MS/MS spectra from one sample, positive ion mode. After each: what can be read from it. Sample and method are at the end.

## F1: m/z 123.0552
m/z 54.0344 / 2 C3H4N+ loss of C3H3NO, 55.0297 / 1 C2H3N2+ loss of C4H4O, 55.9349 / 6, 56.9652 / 6, 67.0544 / 6 C5H7+ loss of CN2O, 68.0502 / 1 C4H6N+ loss of C2HNO, 69.0453 / 1 C3H5N2+ loss of C3H2O, 70.0132 / 1, 70.0657 / 1, 79.0179 / 16 C5H3O+ loss of CH4N2, 79.0544 / 6, 80.0496 / 17 C5H6N+ loss of HNCO, 81.0448 / 6 C4H5N2+ loss of C2H2O, 81.0706 / 4, 83.0612 / 4, 88.0230 / 14, 90.0201 / 1, 95.0490 / 20, 95.0612 / 3 C5H7N2+ loss of CO, 95.0859 / 3, 96.0443 / 14 C5H6NO+ loss of HCN, 97.0084 / 3, 100.0251 / 2, 105.0452 / 1 C6H5N2+ loss of H2O, 105.0702 / 1, 107.0613 / 4, 112.0399 / 2, 123.0553 / 100 C6H7N2O+ (precursor)
ID: C6H7N2O+; most likely C6H6N2O as [M+H]+. No structure assigned. RT 63 s.
Chance of each structure for C6H6N2O [M+H]+: Nicotinamide, NC(=O)c1cccnc1 0.36 | none of these 0.64

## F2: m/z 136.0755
m/z 55.9348 / 52, 67.0549 / 13 C5H7+ loss of C3H3NO, 68.0502 / 9 C4H6N+ loss of C4H4O, 69.0453 / 10, 70.0659 / 25 C4H8N+ loss of C4H2O, 72.9379 / 12, 79.0549 / 10 C6H7+ loss of C2H3NO, 81.0700 / 51 C6H9+ loss of C2HNO, 84.0814 / 18, 88.9695 / 8, 90.9482 / 11, 91.0542 / 100 C7H7+ loss of CH3NO, 93.0707 / 33 C7H9+ loss of HNCO, 94.0658 / 22 C6H8N+ loss of C2H2O, 95.0611 / 25, 96.0450 / 8 C5H6NO+ loss of C3H4, 109.0648 / 60 C7H9O+ loss of HCN, 109.0770 / 12, 110.0610 / 29 C6H8NO+ loss of C2H2, 110.0724 / 26, 114.9490 / 9, 114.9711 / 57, 119.0505 / 29, 120.0457 / 10, 125.9624 / 10, 128.9507 / 55, 132.9605 / 25, 136.0773 / 47 C8H10NO+ (precursor)
ID: Tentative composition C8H10NO+. RT 64 s.

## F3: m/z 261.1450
m/z 57.0707 / 5 C4H9+, 60.0447 / 18 C2H6NO+, 69.0707 / 4 C5H9+ loss of C6H12N2O5, 70.0654 / 11 C4H8N+ loss of C7H13NO5, 72.0815 / 6 C4H10N+ loss of C7H11NO5, 84.0445 / 22 C4H6NO+ loss of C7H15NO4, 84.0808 / 15 C5H10N+ loss of C6H11NO5, 86.0964 / 100 C5H12N+ loss of C6H9NO5, 87.0561 / 6 C3H7N2O+ loss of C8H14O4, 87.1005 / 5, 120.0807 / 24 C8H10N+ loss of C3H11NO5, 129.1037 / 6, 130.0500 / 11 C5H8NO3+ loss of C6H13NO2, 130.0865 / 11 C6H12NO2+ loss of C5H9NO3, 132.1020 / 52 C6H14NO2+ loss of C5H7NO3, 133.1066 / 6, 143.1192 / 4, 144.0809 / 7 C10H10N+ loss of CH11NO5, 147.1147 / 5, 162.0937 / 4, 175.1194 / 7, 189.1235 / 7 C8H17N2O3+ loss of C3H4O2, 198.1130 / 8 C10H16NO3+ loss of CH5NO2, 207.1124 / 14 C11H15N2O2+ loss of 3 H2O, 244.1173 / 7 C11H18NO5+ loss of NH3
ID: [M+H]+ of C11H20N2O5; a weak lead is gamma-Glutamylleucine, CC(C)CC(NC(=O)CCC(N)C(=O)O)C(=O)O or something close to it. Class: Carboxylic acids and derivatives. RT 65 s.
Chance of each structure for C11H20N2O5 [M+H]+: gamma-Glutamylleucine, CC(C)CC(NC(=O)CCC(N)C(=O)O)C(=O)O 0.52 | gamma-Glu-Ile, CCC(C)C(NC(=O)CCC(N)C(=O)O)C(=O)O 0.14 | none of these 0.34

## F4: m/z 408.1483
m/z 60.0452 / 12 C2H6NO+, 70.0657 / 7 C4H8N+, 72.0813 / 7 C4H10N+, 86.0972 / 14 C5H12N+, 122.0614 / 4, 134.0602 / 15 C8H8NO+, 136.0773 / 13, 138.0564 / 4, 150.0549 / 19 C8H8NO2+, 151.0390 / 40 C8H7O3+, 152.0432 / 4, 161.0251 / 4, 178.0498 / 35 C9H8NO3+, 179.0340 / 100 C9H7O4+, 180.0395 / 13, 182.0447 / 20 C8H8NO4+, 182.0839 / 4, 188.0727 / 7, 192.0679 / 4, 196.0608 / 21 C9H10NO4+, 220.0631 / 4, 238.0705 / 21, 249.1631 / 4, 298.0961 / 5, 316.1073 / 4, 358.1118 / 23 C15H20NO9+ loss of CH6O2, 359.1205 / 4, 387.0071 / 3
ID: C16H26NO11+; most likely C16H25NO11 as [M+H]+. No structure assigned. Class: Organooxygen compounds. RT 72 s.
Chance of each structure for C16H25NO11 [M+H]+: COC1(C(=O)O)CC(O)C(NC(C)=O)C(C(OC(C)=O)C(O)COC(C)=O)O1 (in silico) 0.08 | COC1(C(=O)O)CC(OC(C)=O)C(NC(C)=O)C(C(O)C(O)COC(C)=O)O1 0.04 | none of these 0.88

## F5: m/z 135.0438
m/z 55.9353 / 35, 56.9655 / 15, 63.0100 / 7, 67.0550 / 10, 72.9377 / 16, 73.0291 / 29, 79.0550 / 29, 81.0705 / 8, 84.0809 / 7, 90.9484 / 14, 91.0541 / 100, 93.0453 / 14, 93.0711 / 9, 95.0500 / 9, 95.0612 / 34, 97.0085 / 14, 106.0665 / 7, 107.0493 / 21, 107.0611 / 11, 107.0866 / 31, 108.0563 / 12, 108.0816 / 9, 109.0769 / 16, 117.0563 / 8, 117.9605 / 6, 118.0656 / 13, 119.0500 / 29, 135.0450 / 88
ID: C8H7O2+; most likely C8H6O2 as [M+H]+. No structure assigned. RT 73 s.

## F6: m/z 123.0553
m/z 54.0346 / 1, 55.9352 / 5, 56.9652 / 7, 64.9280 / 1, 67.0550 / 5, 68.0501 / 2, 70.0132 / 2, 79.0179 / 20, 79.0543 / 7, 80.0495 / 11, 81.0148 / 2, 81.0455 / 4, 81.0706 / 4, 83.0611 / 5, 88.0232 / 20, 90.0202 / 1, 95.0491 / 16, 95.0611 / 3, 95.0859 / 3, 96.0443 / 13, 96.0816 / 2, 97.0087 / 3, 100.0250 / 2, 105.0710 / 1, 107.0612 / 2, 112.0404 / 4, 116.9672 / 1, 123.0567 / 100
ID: C6H7N2O+; most likely C6H6N2O as [M+H]+. No structure assigned. RT 92 s.

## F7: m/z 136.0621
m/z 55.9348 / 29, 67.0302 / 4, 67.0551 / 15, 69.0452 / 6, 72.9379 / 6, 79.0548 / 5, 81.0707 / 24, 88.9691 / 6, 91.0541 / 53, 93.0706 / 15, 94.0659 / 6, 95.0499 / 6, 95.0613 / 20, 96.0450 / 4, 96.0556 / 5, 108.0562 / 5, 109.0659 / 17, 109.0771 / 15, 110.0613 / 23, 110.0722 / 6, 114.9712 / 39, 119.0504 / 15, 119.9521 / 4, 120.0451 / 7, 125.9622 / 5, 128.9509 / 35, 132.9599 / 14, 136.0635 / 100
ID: Tentative composition C5H6N5+. The call may need more than this one scan. Some main peaks are unassigned, so the spectrum may be mixed. RT 93 s.

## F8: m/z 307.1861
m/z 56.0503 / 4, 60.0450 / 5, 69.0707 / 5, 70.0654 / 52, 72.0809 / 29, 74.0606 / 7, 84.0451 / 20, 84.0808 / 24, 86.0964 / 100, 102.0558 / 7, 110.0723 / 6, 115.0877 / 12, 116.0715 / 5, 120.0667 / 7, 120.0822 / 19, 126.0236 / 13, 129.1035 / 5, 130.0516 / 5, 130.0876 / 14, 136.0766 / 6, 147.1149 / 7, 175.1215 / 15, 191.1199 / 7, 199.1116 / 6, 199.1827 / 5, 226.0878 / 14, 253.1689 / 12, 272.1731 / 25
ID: Small ions: 136.0766 C8H10NO+, 116.0715 C5H10NO2+, 115.0877 C5H11N2O+, 102.0558 C4H8NO2+, 86.0964 C5H12N+, 84.0808 C5H10N+, 84.0451 C4H6NO+, 74.0606 C3H8NO+, 72.0809 C4H10N+, 70.0654 C4H8N+, 60.0450 C2H6NO+. Often a marker: 86.0964 (leucine or isoleucine immonium), 84.0808 (lysine or pipecolate immonium), 84.0451 (glutamate or glutamine fragment); isomers are possible. Tentative formulas, best first: C13H27N2O6+ (score 0.16, explains 62%). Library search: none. RT 93 s.

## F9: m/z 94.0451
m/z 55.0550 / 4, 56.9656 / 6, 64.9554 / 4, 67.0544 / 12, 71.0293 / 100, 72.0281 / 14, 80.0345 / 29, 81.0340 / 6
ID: Formula: undetermined. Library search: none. RT 94 s.

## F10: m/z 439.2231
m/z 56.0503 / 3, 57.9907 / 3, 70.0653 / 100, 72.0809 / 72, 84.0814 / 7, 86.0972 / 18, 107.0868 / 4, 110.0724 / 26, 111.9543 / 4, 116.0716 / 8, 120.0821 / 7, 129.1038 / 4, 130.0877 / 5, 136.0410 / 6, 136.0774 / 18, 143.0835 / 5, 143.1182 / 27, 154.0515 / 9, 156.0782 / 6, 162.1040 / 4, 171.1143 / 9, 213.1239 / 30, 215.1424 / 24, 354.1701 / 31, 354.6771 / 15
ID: Small ions: 116.0716 C5H10NO2+, 86.0972 C5H12N+, 84.0814 C5H10N+, 72.0809 C4H10N+, 70.0653 C4H8N+. Often a marker: 86.0972 (leucine or isoleucine immonium), 70.0653 (proline immonium); isomers are possible. Formula: undetermined. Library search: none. RT 95 s.

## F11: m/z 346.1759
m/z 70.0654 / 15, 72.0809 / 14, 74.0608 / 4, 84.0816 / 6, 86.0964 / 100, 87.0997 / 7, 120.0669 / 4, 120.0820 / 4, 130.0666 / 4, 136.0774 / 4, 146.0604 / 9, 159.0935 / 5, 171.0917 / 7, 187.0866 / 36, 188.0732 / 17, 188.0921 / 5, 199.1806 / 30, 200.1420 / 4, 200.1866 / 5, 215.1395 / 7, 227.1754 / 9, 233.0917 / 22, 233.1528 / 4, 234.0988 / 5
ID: Small ions: 86.0964 C5H12N+, 84.0816 C5H10N+, 72.0809 C4H10N+, 70.0654 C4H8N+. Often a marker: 86.0964 (leucine or isoleucine immonium); isomers are possible. Formula: undetermined. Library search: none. RT 97 s.

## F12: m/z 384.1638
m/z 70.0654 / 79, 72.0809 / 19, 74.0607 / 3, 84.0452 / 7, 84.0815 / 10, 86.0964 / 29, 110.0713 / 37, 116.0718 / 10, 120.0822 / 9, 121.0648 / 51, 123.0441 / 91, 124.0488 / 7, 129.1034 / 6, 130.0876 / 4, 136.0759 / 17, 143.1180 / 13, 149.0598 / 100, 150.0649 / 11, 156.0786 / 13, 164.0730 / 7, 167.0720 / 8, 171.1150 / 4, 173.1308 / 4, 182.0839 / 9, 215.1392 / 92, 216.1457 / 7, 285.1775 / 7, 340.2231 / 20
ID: Small ions: 86.0964 C5H12N+, 84.0815 C5H10N+, 84.0452 C4H6NO+, 72.0809 C4H10N+, 70.0654 C4H8N+. Often a marker: 86.0964 (leucine or isoleucine immonium), 70.0654 (proline immonium); isomers are possible. Formula: undetermined. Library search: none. RT 105 s.

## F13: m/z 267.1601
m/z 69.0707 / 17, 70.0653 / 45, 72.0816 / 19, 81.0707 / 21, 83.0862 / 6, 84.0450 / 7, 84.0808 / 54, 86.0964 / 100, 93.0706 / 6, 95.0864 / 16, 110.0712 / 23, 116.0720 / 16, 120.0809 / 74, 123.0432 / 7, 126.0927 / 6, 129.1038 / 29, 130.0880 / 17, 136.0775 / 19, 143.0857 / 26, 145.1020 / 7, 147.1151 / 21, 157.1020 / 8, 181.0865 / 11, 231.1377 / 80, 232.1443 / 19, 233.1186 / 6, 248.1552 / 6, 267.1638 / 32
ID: Small ions: 145.1020 C11H13+, 120.0809 C8H10N+, 95.0864 C7H11+, 93.0706 C7H9+, 86.0964 C5H12N+, 84.0808 C5H10N+, 83.0862 C6H11+, 81.0707 C6H9+, 72.0816 C4H10N+, 70.0653 C4H8N+, 69.0707 C5H9+. Often a marker: 120.0809 (phenylalanine immonium), 86.0964 (leucine or isoleucine immonium), 84.0808 (lysine or pipecolate immonium); isomers are possible. Formula: undetermined. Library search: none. RT 124 s.

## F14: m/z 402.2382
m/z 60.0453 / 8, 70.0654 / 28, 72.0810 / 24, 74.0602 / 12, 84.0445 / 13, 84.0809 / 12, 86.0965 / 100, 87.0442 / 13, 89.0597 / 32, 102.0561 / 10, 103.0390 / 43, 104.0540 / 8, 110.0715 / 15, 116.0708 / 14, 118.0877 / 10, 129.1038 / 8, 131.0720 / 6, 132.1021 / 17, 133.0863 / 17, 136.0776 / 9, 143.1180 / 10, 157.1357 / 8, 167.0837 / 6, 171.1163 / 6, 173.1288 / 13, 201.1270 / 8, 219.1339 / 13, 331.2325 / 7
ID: Small ions: 171.1163 C13H15+, 133.0863 C6H13O3+, 116.0708 C5H10NO2+, 103.0390 C4H7O3+, 89.0597 C4H9O2+, 87.0442 C4H7O2+, 86.0965 C5H12N+, 84.0809 C5H10N+, 84.0445 C4H6NO+, 74.0602 C3H8NO+, 72.0810 C4H10N+, 70.0654 C4H8N+, 60.0453 C2H6NO+. Often a marker: 133.0863 (polyethylene glycol unit), 89.0597 (polyethylene glycol unit), 86.0965 (leucine or isoleucine immonium); isomers are possible. Formula: undetermined. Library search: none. RT 126 s.

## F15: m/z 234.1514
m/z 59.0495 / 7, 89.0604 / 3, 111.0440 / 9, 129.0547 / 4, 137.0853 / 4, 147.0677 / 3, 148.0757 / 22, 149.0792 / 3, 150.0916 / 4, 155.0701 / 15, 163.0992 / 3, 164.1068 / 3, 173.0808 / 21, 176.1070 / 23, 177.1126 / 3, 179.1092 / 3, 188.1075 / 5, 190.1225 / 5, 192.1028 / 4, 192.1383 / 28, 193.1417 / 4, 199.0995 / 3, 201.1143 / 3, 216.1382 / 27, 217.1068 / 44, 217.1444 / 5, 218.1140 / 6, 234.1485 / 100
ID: Small ions: 89.0604 C4H9O2+, 59.0495 C3H7O+. Formula: undetermined. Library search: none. RT 142 s.

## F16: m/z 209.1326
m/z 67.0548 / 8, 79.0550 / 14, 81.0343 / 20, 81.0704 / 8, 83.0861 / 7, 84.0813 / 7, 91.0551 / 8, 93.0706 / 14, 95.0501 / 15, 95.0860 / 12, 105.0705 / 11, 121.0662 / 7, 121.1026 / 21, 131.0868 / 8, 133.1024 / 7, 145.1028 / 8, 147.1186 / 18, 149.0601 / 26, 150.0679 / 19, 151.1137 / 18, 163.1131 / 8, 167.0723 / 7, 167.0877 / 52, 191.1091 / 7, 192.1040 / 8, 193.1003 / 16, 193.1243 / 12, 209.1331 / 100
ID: Precursor loses C6H6 to 131.0868. Small ions: 105.0705 C8H9+, 93.0706 C7H9+, 91.0551 C7H7+, 79.0550 C6H7+, 67.0548 C5H7+. Often a marker: 91.0551 (benzyl or tropylium); isomers are possible. Formula: undetermined. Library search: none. RT 149 s.

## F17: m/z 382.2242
m/z 56.0499 / 20, 70.0654 / 31, 72.0810 / 30, 81.0699 / 13 C6H9+, 84.0808 / 21, 86.0964 / 59, 95.0858 / 14 C7H11+, 104.0527 / 40, 107.0854 / 15 C8H11+, 119.0856 / 15 C9H11+, 120.0809 / 39, 126.0220 / 17, 129.1037 / 14, 136.0775 / 15, 187.1117 / 15 C13H15O+ loss of C7H17NO5, 209.1328 / 17 C16H17+ loss of C4H15NO6, 247.1478 / 16 C19H19+ loss of CH13NO6, 265.1581 / 100 C19H21O+ loss of CH11NO5, 266.1609 / 23, 267.1743 / 16 C19H23O+ loss of CH9NO5, 283.1684 / 71 C19H23O2+ loss of CH9NO4, 284.1720 / 21, 301.1795 / 14 C19H25O3+ loss of CH7NO3, 311.1634 / 37 C20H23O3+ loss of H9NO3, 329.1744 / 63 C20H25O4+ loss of 2 H2O + NH3, 330.1768 / 22, 331.2317 / 19, 347.1909 / 33
ID: Tentative composition C20H32NO6+. This scan alone may not settle the call. RT 150 s.

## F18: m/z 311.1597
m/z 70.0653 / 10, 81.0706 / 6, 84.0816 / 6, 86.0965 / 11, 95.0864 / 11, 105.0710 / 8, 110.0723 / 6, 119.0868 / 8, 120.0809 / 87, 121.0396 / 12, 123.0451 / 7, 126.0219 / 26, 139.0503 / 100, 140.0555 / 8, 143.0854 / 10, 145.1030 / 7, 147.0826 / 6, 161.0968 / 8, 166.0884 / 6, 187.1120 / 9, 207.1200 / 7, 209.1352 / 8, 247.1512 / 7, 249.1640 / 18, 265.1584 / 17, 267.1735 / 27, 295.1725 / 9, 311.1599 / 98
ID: Small ions: 143.0854 C11H11+, 123.0451 C7H7O2+, 120.0809 C8H10N+, 95.0864 C7H11+, 86.0965 C5H12N+, 84.0816 C5H10N+, 81.0706 C6H9+, 70.0653 C4H8N+. Often a marker: 120.0809 (phenylalanine immonium); isomers are possible. Tentative formulas, best first: C15H23N2O5+ (score 0.18, explains 62%). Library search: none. RT 153 s.

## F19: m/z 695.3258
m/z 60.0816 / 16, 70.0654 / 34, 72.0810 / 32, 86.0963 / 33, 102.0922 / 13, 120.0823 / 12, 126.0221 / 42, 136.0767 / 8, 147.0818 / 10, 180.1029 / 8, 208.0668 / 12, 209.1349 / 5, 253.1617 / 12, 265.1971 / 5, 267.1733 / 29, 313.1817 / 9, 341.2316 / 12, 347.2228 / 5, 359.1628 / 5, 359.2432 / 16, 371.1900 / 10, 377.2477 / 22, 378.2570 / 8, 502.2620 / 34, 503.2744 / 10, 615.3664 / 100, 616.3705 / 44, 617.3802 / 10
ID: Small ions: 136.0767 C8H10NO+, 102.0922 C5H12NO+, 86.0963 C5H12N+, 72.0810 C4H10N+, 70.0654 C4H8N+, 60.0816 C3H10N+. Often a marker: 86.0963 (leucine or isoleucine immonium), 70.0654 (proline immonium); isomers are possible. Formula: undetermined. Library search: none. RT 172 s.

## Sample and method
Organism: Mus musculus
MS platform: Q-Exactive
Preparation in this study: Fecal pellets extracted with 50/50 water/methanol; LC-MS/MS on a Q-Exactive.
Sample metadata: material: feces; dose: 8 weeks; time: collection 9; medium: high-fat diet; genotype: LDLR knockout; latitude and longitude as deposited: 32.84 N, 117.26 W; treatment: intermittent hypoxia (IHH); extract: 50/50 water/methanol; cage: 2; setting: In chamber
Project: Mouse Fecal Metabolites
Keywords: Mouse, Fecal, Feces
